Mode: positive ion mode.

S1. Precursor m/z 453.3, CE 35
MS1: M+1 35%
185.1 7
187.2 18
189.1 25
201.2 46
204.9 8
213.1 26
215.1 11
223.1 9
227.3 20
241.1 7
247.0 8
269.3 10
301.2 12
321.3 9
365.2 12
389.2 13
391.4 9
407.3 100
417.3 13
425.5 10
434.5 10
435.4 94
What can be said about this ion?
Best ion formula, uncertain: C30H45O3+. The call may need more than this one scan. Observed at 80.8 min.

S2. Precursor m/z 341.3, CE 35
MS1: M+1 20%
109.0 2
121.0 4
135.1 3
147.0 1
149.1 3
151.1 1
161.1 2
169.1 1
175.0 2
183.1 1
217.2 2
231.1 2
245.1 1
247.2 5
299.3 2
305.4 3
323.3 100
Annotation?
Best ion formula, uncertain: C23H33O2+. The call may need more than this one scan. Observed at 80.5 min.

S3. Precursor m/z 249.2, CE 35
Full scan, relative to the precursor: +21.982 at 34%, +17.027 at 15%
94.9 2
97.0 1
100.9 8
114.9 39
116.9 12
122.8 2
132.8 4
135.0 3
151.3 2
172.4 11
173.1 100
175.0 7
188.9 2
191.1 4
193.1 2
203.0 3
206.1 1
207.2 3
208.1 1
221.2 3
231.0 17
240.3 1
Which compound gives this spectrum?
Best ion formula, uncertain: C13H29O4+. The call may need more than this one scan. Observed at 80.7 min.

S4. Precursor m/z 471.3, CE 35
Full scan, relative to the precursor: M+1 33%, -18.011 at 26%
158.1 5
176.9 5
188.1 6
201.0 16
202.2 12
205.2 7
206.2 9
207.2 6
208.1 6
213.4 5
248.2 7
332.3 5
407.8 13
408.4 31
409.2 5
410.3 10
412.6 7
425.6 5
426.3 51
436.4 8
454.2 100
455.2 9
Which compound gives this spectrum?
Best ion formula, uncertain: C30H47O4+. The call may need more than this one scan. Observed at 80.8 min.

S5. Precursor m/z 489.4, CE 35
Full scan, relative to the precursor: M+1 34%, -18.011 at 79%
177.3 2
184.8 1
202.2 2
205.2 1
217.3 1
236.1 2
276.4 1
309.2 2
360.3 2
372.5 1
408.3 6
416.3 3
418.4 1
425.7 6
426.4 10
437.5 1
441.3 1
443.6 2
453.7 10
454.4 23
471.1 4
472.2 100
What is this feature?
Best ion formula, uncertain: C30H49O5+. The call may need more than this one scan. Observed at 80.8 min.

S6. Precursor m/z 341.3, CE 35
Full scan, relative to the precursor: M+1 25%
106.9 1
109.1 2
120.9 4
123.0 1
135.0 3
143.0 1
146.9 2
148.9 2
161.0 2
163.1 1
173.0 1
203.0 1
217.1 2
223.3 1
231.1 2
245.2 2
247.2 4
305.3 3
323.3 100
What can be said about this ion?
Best ion formula, uncertain: C23H33O2+. The call may need more than this one scan. Observed at 80.6 min.

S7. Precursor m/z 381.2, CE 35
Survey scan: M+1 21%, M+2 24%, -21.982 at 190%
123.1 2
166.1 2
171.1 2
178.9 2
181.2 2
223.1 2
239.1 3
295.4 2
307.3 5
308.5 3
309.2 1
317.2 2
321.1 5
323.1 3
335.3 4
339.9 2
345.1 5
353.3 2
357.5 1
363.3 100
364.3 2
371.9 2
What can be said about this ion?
Best ion formula, uncertain: C25H33O3+. The call may need more than this one scan. Observed at 80.5 min.

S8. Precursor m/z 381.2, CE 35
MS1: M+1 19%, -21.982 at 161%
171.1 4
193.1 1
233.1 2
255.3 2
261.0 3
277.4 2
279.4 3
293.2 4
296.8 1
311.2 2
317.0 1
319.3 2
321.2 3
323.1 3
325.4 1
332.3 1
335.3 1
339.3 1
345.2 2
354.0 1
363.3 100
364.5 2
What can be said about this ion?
Best ion formula, uncertain: C25H33O3+. The call may need more than this one scan. Observed at 80.5 min.

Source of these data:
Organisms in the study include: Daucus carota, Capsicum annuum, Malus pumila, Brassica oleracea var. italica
Acquired on: LTQ-FT (Thermo Fisher Scientific)
Sample metadata: organism: Fragaria x ananassa; tissue: fruit; isolate: KDRI2022_SE62_KP015
Data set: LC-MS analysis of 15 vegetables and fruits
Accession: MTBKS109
